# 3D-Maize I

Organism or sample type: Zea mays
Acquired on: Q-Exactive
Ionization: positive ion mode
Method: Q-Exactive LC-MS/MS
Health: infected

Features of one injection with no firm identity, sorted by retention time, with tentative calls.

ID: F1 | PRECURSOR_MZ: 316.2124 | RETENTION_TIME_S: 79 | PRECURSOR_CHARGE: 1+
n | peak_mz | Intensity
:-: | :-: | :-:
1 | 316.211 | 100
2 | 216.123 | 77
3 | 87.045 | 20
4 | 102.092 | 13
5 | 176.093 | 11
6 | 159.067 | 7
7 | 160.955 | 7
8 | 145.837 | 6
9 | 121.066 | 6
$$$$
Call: Tentative formulas, best first: C16H30NO5+ 0.16. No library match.

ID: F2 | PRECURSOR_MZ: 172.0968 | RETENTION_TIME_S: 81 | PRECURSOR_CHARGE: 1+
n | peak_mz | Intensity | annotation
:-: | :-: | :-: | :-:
1 | 87.045 | 100 | C4H7O2+ (loss of C4H7NO)
2 | 172.097 | 28 | C8H14NO3+ (precursor)
3 | 148.977 | 20 | 
4 | 155.070 | 14 | C8H11O3+ (loss of NH3)
5 | 111.044 | 12 | C6H7O2+ (loss of C2H7NO)
6 | 89.071 | 12 | 
7 | 129.055 | 9 | C6H9O3+ (loss of C2H5N)
8 | 130.967 | 9 | 
9 | 100.113 | 8 | C6H14N+ (loss of C2O3)
10 | 101.061 | 6 | 
$$$$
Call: Tentative composition C8H14NO3+. A better scan would help confirm this.

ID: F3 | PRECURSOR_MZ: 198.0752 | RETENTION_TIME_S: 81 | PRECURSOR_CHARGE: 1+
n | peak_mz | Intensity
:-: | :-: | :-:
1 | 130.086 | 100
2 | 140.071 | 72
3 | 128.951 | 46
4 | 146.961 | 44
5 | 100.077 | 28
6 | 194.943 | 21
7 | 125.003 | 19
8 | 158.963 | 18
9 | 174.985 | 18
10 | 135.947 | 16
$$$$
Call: Tentative composition C9H12NO4+. A better scan would help confirm this.

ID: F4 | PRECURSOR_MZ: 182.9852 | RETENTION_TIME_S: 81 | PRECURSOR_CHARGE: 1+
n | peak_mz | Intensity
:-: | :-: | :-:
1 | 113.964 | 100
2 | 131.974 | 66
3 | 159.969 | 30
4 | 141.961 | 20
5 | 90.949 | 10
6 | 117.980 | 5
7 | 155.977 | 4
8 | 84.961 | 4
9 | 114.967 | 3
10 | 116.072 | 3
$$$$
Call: Reads as inorganic or metal-containing ion.

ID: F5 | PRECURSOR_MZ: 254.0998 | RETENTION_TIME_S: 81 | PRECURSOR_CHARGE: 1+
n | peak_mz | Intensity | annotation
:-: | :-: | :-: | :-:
1 | 172.097 | 100 | C8H14NO3+ (loss of C2H3NaO2)
2 | 87.045 | 54 | C4H7O2+
3 | 186.112 | 12 | C9H16NO3+ (loss of CHNaO2)
4 | 112.112 | 11 | C7H14N+
5 | 173.100 | 10 | 
6 | 129.140 | 9 | 
7 | 213.926 | 9 | 
8 | 101.061 | 8 | 
9 | 232.931 | 5 | 
10 | 194.081 | 5 | C10H12NO3+ (loss of H5NaO2)
$$$$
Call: Tentatively 2-[acetyl(2-acetyloxyethyl)amino]ethyl acetate, CC(=O)OCCN(CCOC(C)=O)C(C)=O (C10H17NO5, [M+Na]+). Class: Carboxylic acids and derivatives.
Ranked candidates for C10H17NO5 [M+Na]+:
  2-[acetyl(2-acetyloxyethyl)amino]ethyl acetate, CC(=O)OCCN(CCOC(C)=O)C(C)=O 0.63
  something else 0.37

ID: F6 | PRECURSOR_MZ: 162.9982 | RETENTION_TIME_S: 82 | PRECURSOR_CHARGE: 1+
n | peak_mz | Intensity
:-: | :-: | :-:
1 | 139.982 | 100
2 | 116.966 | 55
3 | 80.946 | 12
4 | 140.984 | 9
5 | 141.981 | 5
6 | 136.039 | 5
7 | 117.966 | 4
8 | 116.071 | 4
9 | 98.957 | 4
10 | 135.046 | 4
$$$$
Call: Reads as inorganic or metal-containing ion.

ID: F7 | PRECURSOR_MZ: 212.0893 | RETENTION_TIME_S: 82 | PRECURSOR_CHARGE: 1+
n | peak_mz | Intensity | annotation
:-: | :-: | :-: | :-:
1 | 130.086 | 100 | C6H12NO2+ (loss of C2H3NaO2)
2 | 212.093 | 27 | 
3 | 88.077 | 17 | 
4 | 131.091 | 9 | 
5 | 194.046 | 6 | 
6 | 166.051 | 4 | 
7 | 138.056 | 3 | 
8 | 144.067 | 3 | 
9 | 119.062 | 3 | 
10 | 107.087 | 3 | 
$$$$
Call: C8H15NNaO4+; most likely C8H15NO4 as [M+Na]+. No structure assigned. A better scan would help confirm this.

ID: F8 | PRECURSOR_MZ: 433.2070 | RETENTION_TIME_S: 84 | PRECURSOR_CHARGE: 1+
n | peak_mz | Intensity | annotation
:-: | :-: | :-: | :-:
1 | 155.070 | 100 | C8H11O3+
2 | 433.207 | 40 | C20H33O10+ (precursor)
3 | 173.081 | 19 | C8H13O4+
4 | 217.107 | 13 | C10H17O5+
5 | 111.046 | 11 | 
6 | 83.051 | 9 | 
7 | 389.188 | 9 | 
8 | 156.076 | 8 | 
9 | 129.056 | 3 | 
10 | 237.115 | 3 | 
$$$$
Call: Tentatively Lactone G (AA-DEG), O=C1CCCCC(=O)OCCOCCO1 (C10H16O5, [2M+H]+). This ion alone may not settle the call.

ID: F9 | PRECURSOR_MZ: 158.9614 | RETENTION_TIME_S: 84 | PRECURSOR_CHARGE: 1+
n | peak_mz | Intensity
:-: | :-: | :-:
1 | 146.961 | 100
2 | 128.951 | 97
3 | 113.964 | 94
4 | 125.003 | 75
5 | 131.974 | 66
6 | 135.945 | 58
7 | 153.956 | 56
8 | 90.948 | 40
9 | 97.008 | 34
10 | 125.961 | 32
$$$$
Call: Reads as inorganic or metal-containing ion.

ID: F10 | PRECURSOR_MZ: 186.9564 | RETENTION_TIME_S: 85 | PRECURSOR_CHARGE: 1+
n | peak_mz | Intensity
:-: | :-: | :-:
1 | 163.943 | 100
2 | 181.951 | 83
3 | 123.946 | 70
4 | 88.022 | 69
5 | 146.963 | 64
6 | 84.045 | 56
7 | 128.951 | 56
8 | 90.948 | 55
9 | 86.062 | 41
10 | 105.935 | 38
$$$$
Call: Reads as inorganic or metal-containing ion.

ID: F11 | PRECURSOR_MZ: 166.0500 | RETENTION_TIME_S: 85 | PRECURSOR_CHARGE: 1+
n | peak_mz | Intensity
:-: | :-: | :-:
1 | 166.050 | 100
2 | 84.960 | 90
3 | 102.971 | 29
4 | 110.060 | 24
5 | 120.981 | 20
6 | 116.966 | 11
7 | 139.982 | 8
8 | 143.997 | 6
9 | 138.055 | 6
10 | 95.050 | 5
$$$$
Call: Reads as metal adduct ion.

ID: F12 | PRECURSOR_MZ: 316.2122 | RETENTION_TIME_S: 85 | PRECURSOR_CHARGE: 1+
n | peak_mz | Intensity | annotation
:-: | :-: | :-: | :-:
1 | 316.212 | 100 | C16H30NO5+ (precursor)
2 | 216.123 | 89 | C10H18NO4+
3 | 159.066 | 23 | C7H11O4+
4 | 176.094 | 18 | 
5 | 87.045 | 16 | 
6 | 102.093 | 13 | 
7 | 217.131 | 12 | 
8 | 123.118 | 7 | C9H15+
9 | 85.066 | 4 | C5H9O+
10 | 81.071 | 4 | C6H9+
$$$$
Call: [M+H]+ of C16H29NO5; a weak lead is COC(=O)CCC(=O)OCCN1C(C)(C)CC(O)CC1(C)C or something close to it. A better scan would help confirm this.
Ranked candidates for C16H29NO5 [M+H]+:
  COC(=O)CCC(=O)OCCN1C(C)(C)CC(O)CC1(C)C 0.29
  C=C(CC(=O)OC)OOCCN1C(C)(C)CC(O)CC1(C)C 0.06
  COC(=O)CCC(=O)OCCN1C(C)(C)CCC(O)C1(C)C 0.04
  COC(=O)CCC(=O)OC1CC(C)(C)N(CCO)C(C)(C)C1 (in silico) 0.03
  something else 0.58

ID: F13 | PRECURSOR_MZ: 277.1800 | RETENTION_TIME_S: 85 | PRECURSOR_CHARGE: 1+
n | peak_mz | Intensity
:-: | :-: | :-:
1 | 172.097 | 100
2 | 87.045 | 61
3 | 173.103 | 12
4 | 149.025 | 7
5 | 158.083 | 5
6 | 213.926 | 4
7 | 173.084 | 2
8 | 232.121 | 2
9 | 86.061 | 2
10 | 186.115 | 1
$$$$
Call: Tentative composition C17H25O3+. A better scan would help confirm this. Some main peaks are unassigned, so the spectrum may be mixed.

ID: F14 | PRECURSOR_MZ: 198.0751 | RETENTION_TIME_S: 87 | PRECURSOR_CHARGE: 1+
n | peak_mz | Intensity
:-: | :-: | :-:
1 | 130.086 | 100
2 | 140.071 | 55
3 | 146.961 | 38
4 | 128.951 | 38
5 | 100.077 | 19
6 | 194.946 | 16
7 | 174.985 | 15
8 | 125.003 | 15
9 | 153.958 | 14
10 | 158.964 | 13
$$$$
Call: Fragments with one fitting formula: 140.071 C7H10NO2+, 130.086 C6H12NO2+. No confident formula. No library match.

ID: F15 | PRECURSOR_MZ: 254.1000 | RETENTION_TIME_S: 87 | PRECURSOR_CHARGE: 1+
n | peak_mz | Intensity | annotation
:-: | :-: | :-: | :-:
1 | 172.097 | 100 | C8H14NO3+ (loss of C2H3NaO2)
2 | 87.045 | 56 | C4H7O2+
3 | 186.113 | 15 | C9H16NO3+ (loss of CHNaO2)
4 | 101.060 | 12 | C5H9O2+
5 | 173.102 | 10 | 
6 | 213.927 | 10 | 
7 | 112.114 | 8 | 
8 | 250.942 | 7 | 
9 | 194.081 | 6 | C10H12NO3+ (loss of H5NaO2)
10 | 129.140 | 4 | 
$$$$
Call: Tentatively 2-[acetyl(2-acetyloxyethyl)amino]ethyl acetate, CC(=O)OCCN(CCOC(C)=O)C(C)=O (C10H17NO5, [M+Na]+). Class: Carboxylic acids and derivatives.
Ranked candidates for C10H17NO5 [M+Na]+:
  2-[acetyl(2-acetyloxyethyl)amino]ethyl acetate, CC(=O)OCCN(CCOC(C)=O)C(C)=O 0.63
  something else 0.37

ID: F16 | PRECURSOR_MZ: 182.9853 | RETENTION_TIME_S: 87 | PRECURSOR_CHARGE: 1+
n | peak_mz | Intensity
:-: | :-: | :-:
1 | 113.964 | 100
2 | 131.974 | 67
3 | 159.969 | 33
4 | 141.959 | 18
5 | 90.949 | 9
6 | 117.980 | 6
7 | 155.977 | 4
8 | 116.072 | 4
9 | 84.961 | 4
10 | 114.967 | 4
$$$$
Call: Reads as inorganic or metal-containing ion.

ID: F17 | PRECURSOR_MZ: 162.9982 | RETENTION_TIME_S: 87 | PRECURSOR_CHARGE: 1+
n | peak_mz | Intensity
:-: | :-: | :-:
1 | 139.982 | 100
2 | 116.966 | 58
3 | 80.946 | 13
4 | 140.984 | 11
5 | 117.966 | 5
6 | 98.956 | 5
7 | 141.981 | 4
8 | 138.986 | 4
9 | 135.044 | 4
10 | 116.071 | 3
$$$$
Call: Reads as inorganic or metal-containing ion.

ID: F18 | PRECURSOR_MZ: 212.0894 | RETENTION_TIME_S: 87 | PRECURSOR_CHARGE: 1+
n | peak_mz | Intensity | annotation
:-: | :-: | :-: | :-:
1 | 130.086 | 100 | C6H12NO2+ (loss of C2H3NaO2)
2 | 212.089 | 26 | C8H15NNaO4+ (precursor)
3 | 88.077 | 10 | 
4 | 131.091 | 8 | 
5 | 166.051 | 4 | 
6 | 152.070 | 3 | 
7 | 113.965 | 3 | 
8 | 194.047 | 3 | 
9 | 83.023 | 3 | 
10 | 94.066 | 3 | 
$$$$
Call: C8H15NNaO4+; most likely C8H15NO4 as [M+Na]+. No structure assigned. A better scan would help confirm this.

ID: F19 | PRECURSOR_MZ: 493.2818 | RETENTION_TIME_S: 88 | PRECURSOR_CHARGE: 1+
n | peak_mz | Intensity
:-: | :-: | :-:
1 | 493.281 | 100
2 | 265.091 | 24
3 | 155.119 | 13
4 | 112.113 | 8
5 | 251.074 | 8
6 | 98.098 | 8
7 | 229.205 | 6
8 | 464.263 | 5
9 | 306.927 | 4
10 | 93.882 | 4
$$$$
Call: Composition C28H37N4O4+; not identified further. A better scan would help confirm this.

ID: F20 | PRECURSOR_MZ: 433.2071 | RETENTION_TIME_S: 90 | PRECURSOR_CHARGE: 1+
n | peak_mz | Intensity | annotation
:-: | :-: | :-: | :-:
1 | 155.070 | 100 | C8H11O3+
2 | 433.207 | 35 | C20H33O10+ (precursor)
3 | 173.081 | 20 | C8H13O4+
4 | 217.107 | 15 | C10H17O5+
5 | 111.044 | 11 | C6H7O2+
6 | 156.076 | 8 | 
7 | 389.189 | 8 | 
8 | 83.050 | 3 | 
9 | 127.076 | 2 | 
10 | 237.116 | 2 | 
$$$$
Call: Tentatively 1,4,7,14,17,20-hexaoxacyclohexacosane-8,13,21,26-tetrone, O=C1CCCCC(=O)OCCOCCOC(=O)CCCCC(=O)OCCOCCO1 (C20H32O10, [M+H]+). Class: Carboxylic acids and derivatives.
Ranked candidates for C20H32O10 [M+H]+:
  1,4,7,14,17,20-hexaoxacyclohexacosane-8,13,21,26-tetrone, O=C1CCCCC(=O)OCCOCCOC(=O)CCCCC(=O)OCCOCCO1 0.65
  something else 0.35

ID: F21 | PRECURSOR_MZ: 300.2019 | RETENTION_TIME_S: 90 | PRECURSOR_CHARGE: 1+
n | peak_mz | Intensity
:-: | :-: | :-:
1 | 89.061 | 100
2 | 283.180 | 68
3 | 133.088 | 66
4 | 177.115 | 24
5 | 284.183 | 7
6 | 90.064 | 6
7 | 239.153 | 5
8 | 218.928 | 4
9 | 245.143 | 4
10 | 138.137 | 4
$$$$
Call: Composition C12H30NO7+; not identified further. A better scan would help confirm this. Some main peaks are unassigned, so the spectrum may be mixed.

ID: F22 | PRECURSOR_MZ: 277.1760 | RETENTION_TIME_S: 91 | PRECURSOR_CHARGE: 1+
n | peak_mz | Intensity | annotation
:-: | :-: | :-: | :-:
1 | 172.097 | 100 | C8H14NO3+
2 | 87.045 | 54 | C4H7O2+
3 | 173.101 | 11 | 
4 | 158.083 | 10 | C10H10N2+•
5 | 86.061 | 5 | 
6 | 149.025 | 4 | 
7 | 186.116 | 2 | 
8 | 213.924 | 2 | 
9 | 254.915 | 2 | 
10 | 95.087 | 1 | 
$$$$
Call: Tentative composition C12H25N2O5+.

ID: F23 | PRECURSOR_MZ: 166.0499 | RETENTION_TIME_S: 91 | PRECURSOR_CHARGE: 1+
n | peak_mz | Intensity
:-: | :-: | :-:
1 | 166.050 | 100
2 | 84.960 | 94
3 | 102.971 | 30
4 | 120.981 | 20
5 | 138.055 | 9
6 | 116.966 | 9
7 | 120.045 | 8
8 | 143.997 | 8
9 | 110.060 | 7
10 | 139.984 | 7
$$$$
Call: Reads as metal adduct ion.

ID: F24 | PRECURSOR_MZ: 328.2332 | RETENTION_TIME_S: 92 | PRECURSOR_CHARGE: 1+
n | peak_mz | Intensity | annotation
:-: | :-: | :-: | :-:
1 | 283.175 | 100 | C12H27O7+ (loss of C2H7N)
2 | 89.060 | 77 | C4H9O2+
3 | 133.086 | 65 | C6H13O3+
4 | 148.041 | 20 | 
5 | 177.114 | 18 | 
6 | 284.183 | 17 | 
7 | 120.046 | 5 | 
8 | 87.045 | 5 | C4H7O2+
9 | 134.091 | 5 | 
10 | 166.087 | 5 | C9H12NO2+
$$$$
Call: Tentatively CCOCCOCCOCCOCCOCCOCCO (C14H30O7, [M+NH4]+). Class: Organooxygen compounds.
Ranked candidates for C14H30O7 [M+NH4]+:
  CCOCCOCCOCCOCCOCCOCCO 0.61
  something else 0.39

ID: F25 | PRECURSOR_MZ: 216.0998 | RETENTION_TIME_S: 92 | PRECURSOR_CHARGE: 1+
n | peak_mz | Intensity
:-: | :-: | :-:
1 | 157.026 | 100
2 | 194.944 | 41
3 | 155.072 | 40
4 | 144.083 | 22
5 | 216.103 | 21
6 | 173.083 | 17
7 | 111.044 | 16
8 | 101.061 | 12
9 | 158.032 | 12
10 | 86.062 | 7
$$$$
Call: Composition C11H15NNaO2+; not identified further. This ion alone may not settle the call.

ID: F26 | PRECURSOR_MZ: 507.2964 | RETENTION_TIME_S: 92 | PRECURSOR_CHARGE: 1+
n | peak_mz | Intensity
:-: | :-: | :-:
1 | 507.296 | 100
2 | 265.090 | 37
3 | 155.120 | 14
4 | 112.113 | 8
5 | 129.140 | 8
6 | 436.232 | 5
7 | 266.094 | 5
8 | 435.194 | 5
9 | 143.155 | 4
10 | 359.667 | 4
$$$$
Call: Fragments with one fitting formula: 143.155 C8H19N2+. No confident formula. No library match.

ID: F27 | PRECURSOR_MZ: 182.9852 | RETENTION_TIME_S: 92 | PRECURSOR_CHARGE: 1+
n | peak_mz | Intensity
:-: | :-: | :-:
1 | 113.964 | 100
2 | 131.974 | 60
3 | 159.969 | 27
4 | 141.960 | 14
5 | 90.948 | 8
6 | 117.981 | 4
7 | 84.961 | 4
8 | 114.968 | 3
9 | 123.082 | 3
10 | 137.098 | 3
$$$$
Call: Reads as inorganic or metal-containing ion.

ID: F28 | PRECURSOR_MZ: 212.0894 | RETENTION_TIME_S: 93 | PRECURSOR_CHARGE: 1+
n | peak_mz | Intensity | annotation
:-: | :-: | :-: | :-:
1 | 130.086 | 100 | C6H12NO2+ (loss of C2H3NaO2)
2 | 212.089 | 18 | C8H15NNaO4+ (precursor)
3 | 88.077 | 9 | 
4 | 166.052 | 7 | 
5 | 194.047 | 6 | 
6 | 131.091 | 6 | 
7 | 138.056 | 3 | 
8 | 144.103 | 3 | 
9 | 119.061 | 2 | 
10 | 95.050 | 2 | 
$$$$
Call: Tentative composition C8H15NNaO4+. Class: Carboxylic acids and derivatives.
Ranked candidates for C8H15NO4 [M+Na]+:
  CC(=O)OCCN(CCO)C(C)=O (in silico) 0.14
  something else 0.86

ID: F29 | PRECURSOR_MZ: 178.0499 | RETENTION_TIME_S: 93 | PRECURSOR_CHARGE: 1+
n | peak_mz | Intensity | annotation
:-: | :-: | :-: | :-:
1 | 150.055 | 100 | C8H8NO2+ (loss of CO)
2 | 178.050 | 39 | C9H8NO3+ (precursor)
3 | 119.049 | 16 | C8H7O+ (loss of CHNO2)
4 | 122.060 | 11 | C7H8NO+ (loss of C2O2)
5 | 151.059 | 11 | 
6 | 95.050 | 10 | C6H7O+ (loss of C3HNO2)
7 | 135.031 | 8 | 
8 | 152.107 | 8 | 
9 | 172.953 | 7 | 
10 | 91.055 | 7 | C7H7+ (loss of C2HNO3)
$$$$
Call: C9H8NO3+; most likely C9H7NO3 as [M+H]+. No structure assigned.
Ranked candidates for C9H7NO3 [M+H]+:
  5-Methoxyisatin, COc1ccc2c(c1)C(=O)C(=O)N2 0.18
  something else 0.82

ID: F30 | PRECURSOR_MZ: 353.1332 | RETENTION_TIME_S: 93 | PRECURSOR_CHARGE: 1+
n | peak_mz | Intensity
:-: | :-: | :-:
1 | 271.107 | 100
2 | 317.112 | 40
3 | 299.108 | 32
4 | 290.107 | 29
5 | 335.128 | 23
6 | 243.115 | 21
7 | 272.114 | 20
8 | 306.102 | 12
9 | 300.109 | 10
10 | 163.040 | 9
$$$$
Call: Tentative composition C16H21N2O7+. A better scan would help confirm this.

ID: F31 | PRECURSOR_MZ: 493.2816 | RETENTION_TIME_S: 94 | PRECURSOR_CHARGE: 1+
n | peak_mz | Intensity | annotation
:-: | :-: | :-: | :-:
1 | 493.280 | 100 | C28H37N4O4+ (precursor)
2 | 265.090 | 26 | C20H11N+•
3 | 155.120 | 22 | 
4 | 229.204 | 8 | 
5 | 98.098 | 8 | 
6 | 477.264 | 6 | C28H35N3O4+•
7 | 100.077 | 6 | C5H10NO+
8 | 120.059 | 5 | 
9 | 251.073 | 5 | 
10 | 489.734 | 5 | 
$$$$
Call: [M+H]+ of C28H36N4O4; a weak lead is O=C1C2c3cc(ccc3OC2c2ccc(O)cc2)C2CC(O)=NCCCN1CCCCNCCCN2 or something close to it. Class: 2-arylbenzofuran flavonoids.
Ranked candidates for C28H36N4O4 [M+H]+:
  O=C1C2c3cc(ccc3OC2c2ccc(O)cc2)C2CC(O)=NCCCN1CCCCNCCCN2 0.37
  O=C1CC2NCCCCNCCCN(CCCN1)C(=O)C1c3cc2ccc3OC1c1ccc(O)cc1 0.08
  O=C1CC2NCCCNCCCCN(CCCN1)C(=O)C=Cc1ccc(O)c(c1)Oc1ccc2cc1 0.08
  O=C1CC2NCCCNCCCCN(CCCN1)C(=O)C1c3c(cccc32)OC1c1ccc(O)cc1 0.06
  something else 0.41

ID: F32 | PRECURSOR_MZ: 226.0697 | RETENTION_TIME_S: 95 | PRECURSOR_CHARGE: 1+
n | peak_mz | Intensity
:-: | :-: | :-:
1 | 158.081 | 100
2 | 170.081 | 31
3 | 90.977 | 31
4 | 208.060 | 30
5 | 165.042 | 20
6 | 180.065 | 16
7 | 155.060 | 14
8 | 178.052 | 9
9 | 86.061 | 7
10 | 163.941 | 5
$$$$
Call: Neutral losses: H2O to 208.060, CH2O2 to 180.065. No confident formula. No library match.

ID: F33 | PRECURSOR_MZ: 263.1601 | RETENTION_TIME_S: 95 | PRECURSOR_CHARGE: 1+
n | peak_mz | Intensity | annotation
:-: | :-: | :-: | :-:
1 | 158.081 | 100 | C7H12NO3+
2 | 172.098 | 18 | C8H14NO3+ (loss of C3H9NO2)
3 | 146.984 | 12 | 
4 | 120.082 | 9 | C8H10N+
5 | 87.045 | 9 | C4H7O2+
6 | 173.084 | 6 | 
7 | 159.085 | 6 | 
8 | 165.094 | 6 | 
9 | 184.132 | 6 | 
10 | 123.084 | 6 | 
$$$$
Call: Tentative composition C11H23N2O5+.
Ranked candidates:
  NCCOCCOCCNC(=O)CCCC(=O)O as [M+H]+ 0.06
  2-(butanoylamino)-5-ethoxy-5-oxopentanoic acid, CCCC(=O)NC(CCC(=O)OCC)C(=O)O as [M+NH4]+ 0.06
  something else 0.88

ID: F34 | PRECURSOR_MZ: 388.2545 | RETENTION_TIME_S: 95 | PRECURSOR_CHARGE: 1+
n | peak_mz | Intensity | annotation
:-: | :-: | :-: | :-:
1 | 163.039 | 100 | C9H7O3+
2 | 89.060 | 56 | C4H9O2+
3 | 155.070 | 50 | C8H11O3+
4 | 133.086 | 33 | C6H13O3+
5 | 371.235 | 19 | 
6 | 177.114 | 14 | C11H15NO+•
7 | 173.083 | 14 | 
8 | 164.043 | 11 | 
9 | 87.045 | 7 | C4H7O2+
10 | 372.234 | 5 | 
$$$$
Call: Tentatively Octaethylene glycol, OCCOCCOCCOCCOCCOCCOCCOCCO (C16H34O9, [M+NH4]+). Class: Organooxygen compounds. A better scan would help confirm this.
Ranked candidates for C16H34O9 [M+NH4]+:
  Octaethylene glycol, OCCOCCOCCOCCOCCOCCOCCOCCO 0.50
  something else 0.50
